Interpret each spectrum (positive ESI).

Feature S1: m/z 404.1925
258.098  56 = C11H16NO6+;
242.140  51 = C12H20NO4+;
225.075  49;
207.139  61 = C13H19O2+;
197.081  375 = C10H13O4+;
179.070  46 = C10H11O3+;
151.039  70 = C8H7O3+;
147.043  48;
137.060  45 = C8H9O2+;
108.053  138;
107.050  999 = C7H7O+;
86.097  70;
85.029  49 = C4H5O2+;
70.066  230
Annotation: Best ion formula, uncertain: C18H30NO9+. Elutes at 5.5 min.

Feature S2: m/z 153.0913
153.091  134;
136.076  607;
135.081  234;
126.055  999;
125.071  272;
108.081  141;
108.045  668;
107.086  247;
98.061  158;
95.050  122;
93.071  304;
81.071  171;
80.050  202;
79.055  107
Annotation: Ion C9H13O2+, likely [M+H]+ of C9H12O2; structure open. Much of the strong signal is not assigned to this ion. Elutes at 5.4 min.

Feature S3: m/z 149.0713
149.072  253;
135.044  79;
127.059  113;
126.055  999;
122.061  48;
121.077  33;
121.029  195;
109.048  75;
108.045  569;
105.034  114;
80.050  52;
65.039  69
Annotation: Best ion formula, uncertain: C8H9N2O+. Elutes at 5.4 min.

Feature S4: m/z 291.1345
291.135  802 = C15H19N2O4+ precursor;
274.128  216;
273.124  999 = C15H17N2O3+;
263.113  55;
215.114  101;
214.110  429 = C13H14N2O+•;
213.103  206 = C13H13N2O+;
205.098  112 = C11H13N2O2+;
188.071  199 = C11H10NO2+;
186.115  55;
185.108  59 = C12H13N2+;
164.071  35;
146.061  66 = C9H8NO+;
60.045  51 = C2H6NO+
Annotation: Ion C15H19N2O4+, likely [M+H]+ of C15H18N2O4; structure open. Elutes at 5.4 min.

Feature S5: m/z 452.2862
347.200  71;
346.199  395;
210.157  63;
209.154  300;
199.145  373 = C10H19N2O2+;
171.150  421 = C9H19N2O+;
148.060  235;
136.076  189 = C8H10NO+;
110.071  72 = C5H8N3+;
109.028  63 = C6H5O2+;
107.050  632 = C7H7O+;
86.097  95 = C5H12N+;
72.082  999 = C4H10N+;
70.066  105 = C4H8N+
Annotation: Best ion formula, uncertain: C20H39N5NaO5+. This ion alone may not settle the call. Elutes at 5.5 min.

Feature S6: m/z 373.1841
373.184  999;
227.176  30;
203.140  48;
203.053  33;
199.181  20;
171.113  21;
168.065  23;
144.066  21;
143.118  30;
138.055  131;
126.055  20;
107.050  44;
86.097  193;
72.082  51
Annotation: By mass alone: 143.118 C7H15N2O+, 138.055 C7H8NO2+, 107.050 C7H7O+, 86.097 C5H12N+. No formula scored well. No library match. Elutes at 5.4 min.

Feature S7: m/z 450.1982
253.107  60;
167.071  72 = C9H11O3+;
163.061  207 = C6H11O5+;
145.050  116 = C6H9O4+;
138.063  87;
137.060  999 = C8H9O2+;
127.040  101 = C6H7O3+;
123.045  51 = C7H7O2+;
97.029  162 = C5H5O2+;
91.055  310 = C7H7+;
89.060  78 = C4H9O2+;
85.029  269 = C4H5O2+;
70.066  70;
69.034  67 = C4H5O+
Annotation: [M+NH4]+ of C19H28O11; a weak lead is Benzyl gentiobioside, OCC1OC(OCC2OC(OCc3ccccc3)C(O)C(O)C2O)C(O)C(O)C1O or something close to it. Class: Organooxygen compounds. Elutes at 5.5 min.

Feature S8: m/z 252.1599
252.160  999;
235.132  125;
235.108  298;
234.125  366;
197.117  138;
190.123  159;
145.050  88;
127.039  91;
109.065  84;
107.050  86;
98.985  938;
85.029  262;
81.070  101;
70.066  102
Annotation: Best ion formula, uncertain: C14H22NO3+. Elutes at 5.4 min.

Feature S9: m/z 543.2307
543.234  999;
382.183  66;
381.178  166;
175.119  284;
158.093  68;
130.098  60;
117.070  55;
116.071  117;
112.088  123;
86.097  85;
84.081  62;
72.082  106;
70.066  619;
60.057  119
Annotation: Mass differences fit C6H10O5 to 381.178. By mass alone: 158.093 C6H12N3O2+, 130.098 C5H12N3O+, 117.070 C9H9+, 116.071 C5H10NO2+, 112.088 C5H10N3+, 86.097 C5H12N+, 84.081 C5H10N+, 70.066 C4H8N+. No formula scored well. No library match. Elutes at 5.5 min.

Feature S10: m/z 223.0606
206.082  231;
205.050  240 = C11H9O4+;
178.073  434;
177.055  150 = C10H9O3+;
165.055  295 = C9H9O3+;
162.064  157;
161.060  999 = C10H9O2+;
153.103  166;
133.065  729 = C9H9O+;
121.065  222 = C8H9O+;
105.071  159 = C8H9+;
93.071  352 = C7H9+;
91.055  150 = C7H7+;
79.055  127 = C6H7+
Annotation: Ion C11H11O5+, likely [M+H]+ of C11H10O5; structure open. Elutes at 5.5 min.

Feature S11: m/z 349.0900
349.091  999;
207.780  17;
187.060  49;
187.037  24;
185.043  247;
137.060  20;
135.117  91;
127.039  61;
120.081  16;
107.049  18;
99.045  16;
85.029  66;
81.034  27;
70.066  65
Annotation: By mass alone: 127.039 C6H7O3+, 120.081 C8H10N+, 99.045 C5H7O2+, 85.029 C4H5O2+, 81.034 C5H5O+, 70.066 C4H8N+. No formula scored well. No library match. Elutes at 5.4 min.

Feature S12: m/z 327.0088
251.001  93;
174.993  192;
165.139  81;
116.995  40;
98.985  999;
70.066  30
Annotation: Best ion formula, uncertain: C9H19Cl3O4P+. Elutes at 5.5 min.

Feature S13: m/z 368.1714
368.172  566 = C18H26NO7+ precursor;
325.090  30;
274.129  70;
207.090  32;
130.087  115 = C6H12NO2+;
128.071  52 = C6H10NO2+;
127.040  45 = C6H7O3+;
109.029  43 = C6H5O2+;
107.050  51 = C7H7O+;
97.029  36;
85.029  41 = C4H5O2+;
71.069  46;
70.066  999 = C4H8N+
Annotation: Best ion formula, uncertain: C18H26NO7+. Elutes at 5.6 min.

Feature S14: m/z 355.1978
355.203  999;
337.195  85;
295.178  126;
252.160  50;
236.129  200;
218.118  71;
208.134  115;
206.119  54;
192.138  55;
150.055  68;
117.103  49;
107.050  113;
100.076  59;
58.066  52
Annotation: Mass differences fit C2H4O2 to 295.178. By mass alone: 117.103 C5H13N2O+, 107.050 C7H7O+, 100.076 C5H10NO+. No formula scored well. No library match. Elutes at 5.5 min.

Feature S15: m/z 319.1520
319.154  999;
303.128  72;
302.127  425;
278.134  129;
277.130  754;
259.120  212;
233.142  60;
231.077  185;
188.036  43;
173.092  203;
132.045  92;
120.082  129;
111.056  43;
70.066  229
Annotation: Mass differences fit NH3 to 302.127. Candidate ion formulas, none certain: C14H19N6O3+ (score 0.85, explains 79%); C14H27N2O2S2+ (score 0.14, explains 59%). If right, neutral C14H18N6O3, [M+H]+. Assuming C14H19N6O3+: peaks explained: 302.127 C14H16N5O3+, 277.130 C13H17N4O3+, 259.120 C13H15N4O2+, 233.142 C12H17N4O+, 188.036 C10H6NO3+, 173.092 C7H13N2O3+, 132.045 C8H6NO+, 120.082 C8H10N+, 111.056 C5H7N2O+, 70.066 C4H8N+. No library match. Elutes at 5.5 min.

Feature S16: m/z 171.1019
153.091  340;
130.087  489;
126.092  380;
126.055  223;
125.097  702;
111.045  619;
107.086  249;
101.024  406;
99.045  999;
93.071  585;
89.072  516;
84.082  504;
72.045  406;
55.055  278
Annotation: Mass differences fit H2O to 153.091, CH2O2 to 125.097, CH2O2 + H2O to 107.086. By mass alone: 130.087 C6H12NO2+, 126.092 C7H12NO+, 126.055 C6H8NO2+, 125.097 C8H13O+, 111.045 C6H7O2+, 107.086 C8H11+, 101.024 C4H5O3+, 99.045 C5H7O2+, 93.071 C7H9+. No formula scored well. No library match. Elutes at 5.6 min.

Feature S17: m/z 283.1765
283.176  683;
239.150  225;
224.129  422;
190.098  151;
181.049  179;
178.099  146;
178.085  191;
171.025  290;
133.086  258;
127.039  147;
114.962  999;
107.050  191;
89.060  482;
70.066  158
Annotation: By mass alone: 133.086 C6H13O3+, 89.060 C4H9O2+, 70.066 C4H8N+. No formula scored well. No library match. Elutes at 5.4 min.

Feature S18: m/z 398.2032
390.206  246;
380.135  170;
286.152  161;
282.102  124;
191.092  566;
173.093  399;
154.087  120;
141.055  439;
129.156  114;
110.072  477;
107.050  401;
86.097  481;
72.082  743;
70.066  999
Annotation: By mass alone: 173.093 C7H13N2O3+, 154.087 C8H12NO2+, 110.072 C5H8N3+, 107.050 C7H7O+, 86.097 C5H12N+, 72.082 C4H10N+, 70.066 C4H8N+. No formula scored well. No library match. Elutes at 5.5 min.

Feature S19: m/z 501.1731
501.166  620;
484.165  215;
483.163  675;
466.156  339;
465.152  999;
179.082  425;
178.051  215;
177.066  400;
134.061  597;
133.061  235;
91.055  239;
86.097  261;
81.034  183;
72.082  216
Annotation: Mass differences fit C12H20O10 to 177.066. Candidate ion formulas, none certain: C21H29N2O12+ (score 0.72, explains 86%). If right, neutral C21H28N2O12, [M+H]+. Assuming C21H29N2O12+: main product ions: 483.163 C21H27N2O11+, 465.152 C21H25N2O10+, 179.082 C9H11N2O2+, 178.051 C9H8NO3+, 177.066 C9H9N2O2+, 134.061 C8H8NO+, 133.061 C4H9N2O3+, 91.055 C7H7+, 86.097 C5H12N+, 81.034 C5H5O+, 72.082 C4H10N+. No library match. Elutes at 5.5 min.

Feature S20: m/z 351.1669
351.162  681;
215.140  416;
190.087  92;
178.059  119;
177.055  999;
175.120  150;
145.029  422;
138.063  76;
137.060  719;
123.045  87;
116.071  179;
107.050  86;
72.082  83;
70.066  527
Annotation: By mass alone: 123.045 C7H7O2+, 116.071 C5H10NO2+, 107.050 C7H7O+, 72.082 C4H10N+. No formula scored well. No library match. Elutes at 5.5 min.

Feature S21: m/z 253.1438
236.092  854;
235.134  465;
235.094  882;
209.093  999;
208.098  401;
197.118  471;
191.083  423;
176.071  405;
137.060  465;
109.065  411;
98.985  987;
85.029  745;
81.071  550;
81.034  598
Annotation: Mass differences fit H2O to 235.134. By mass alone: 109.065 C7H9O+, 85.029 C4H5O2+, 81.071 C6H9+, 81.034 C5H5O+. No formula scored well. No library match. Elutes at 5.5 min.

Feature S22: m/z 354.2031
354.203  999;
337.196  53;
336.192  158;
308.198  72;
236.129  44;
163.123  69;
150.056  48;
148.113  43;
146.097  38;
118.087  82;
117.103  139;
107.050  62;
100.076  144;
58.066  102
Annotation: Mass differences fit H2O to 336.192, CH2O2 to 308.198. By mass alone: 148.113 C10H14N+, 146.097 C10H12N+, 118.087 C5H12NO2+, 117.103 C5H13N2O+, 107.050 C7H7O+, 100.076 C5H10NO+. No formula scored well. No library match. Elutes at 5.6 min.

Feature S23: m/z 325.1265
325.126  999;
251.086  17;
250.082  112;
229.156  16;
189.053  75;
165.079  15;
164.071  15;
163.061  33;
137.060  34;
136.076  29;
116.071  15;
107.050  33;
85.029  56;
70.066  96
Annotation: By mass alone: 136.076 C8H10NO+, 116.071 C5H10NO2+, 107.050 C7H7O+, 85.029 C4H5O2+, 70.066 C4H8N+. No formula scored well. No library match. Elutes at 5.4 min.

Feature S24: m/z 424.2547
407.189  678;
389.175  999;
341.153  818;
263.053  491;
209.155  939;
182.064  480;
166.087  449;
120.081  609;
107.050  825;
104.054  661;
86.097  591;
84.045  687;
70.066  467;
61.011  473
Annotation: By mass alone: 120.081 C8H10N+, 107.050 C7H7O+, 86.097 C5H12N+, 84.045 C4H6NO+, 70.066 C4H8N+. No formula scored well. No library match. Elutes at 5.5 min.

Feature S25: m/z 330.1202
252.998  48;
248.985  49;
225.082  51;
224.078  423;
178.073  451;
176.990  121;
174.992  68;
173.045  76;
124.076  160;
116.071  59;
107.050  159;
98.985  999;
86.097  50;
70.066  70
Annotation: By mass alone: 124.076 C7H10NO+, 116.071 C5H10NO2+, 107.050 C7H7O+. No formula scored well. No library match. Elutes at 5.5 min.

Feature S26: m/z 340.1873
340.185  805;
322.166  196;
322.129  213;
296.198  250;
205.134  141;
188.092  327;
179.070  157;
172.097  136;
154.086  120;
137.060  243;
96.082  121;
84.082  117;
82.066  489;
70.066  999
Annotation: Mass differences fit CO2 to 296.198. By mass alone: 172.097 C8H14NO3+, 96.082 C6H10N+, 84.082 C5H10N+, 82.066 C5H8N+, 70.066 C4H8N+. Candidate ion formulas, none certain: C16H26N3O5+ (score 0.43, explains 81%). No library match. Elutes at 5.5 min.

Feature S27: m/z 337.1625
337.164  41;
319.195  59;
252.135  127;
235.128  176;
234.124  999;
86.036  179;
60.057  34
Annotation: No formula scored well. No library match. Elutes at 5.4 min.

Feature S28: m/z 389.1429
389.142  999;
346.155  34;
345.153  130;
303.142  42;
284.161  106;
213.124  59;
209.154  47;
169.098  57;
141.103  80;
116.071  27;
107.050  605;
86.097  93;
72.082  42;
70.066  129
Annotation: Mass differences fit CO2 to 345.153. By mass alone: 169.098 C8H13N2O2+, 141.103 C7H13N2O+, 107.050 C7H7O+, 86.097 C5H12N+, 70.066 C4H8N+. No formula scored well. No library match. Elutes at 5.5 min.

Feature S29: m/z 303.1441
303.142  117 = C14H23O7+ precursor;
226.895  46;
211.097  72 = C11H15O4+;
181.086  37;
168.074  99;
167.071  999 = C9H11O3+;
149.060  34;
137.060  122 = C8H9O2+;
121.065  44 = C8H9O+;
107.050  236 = C7H7O+
Annotation: Ion C14H23O7+, likely [M+H]+ of C14H22O7; structure open. Elutes at 5.4 min.

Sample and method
Source: Cyrtopodium glutiniferum
Mass spectrometer: Q Exactive Plus
Preparation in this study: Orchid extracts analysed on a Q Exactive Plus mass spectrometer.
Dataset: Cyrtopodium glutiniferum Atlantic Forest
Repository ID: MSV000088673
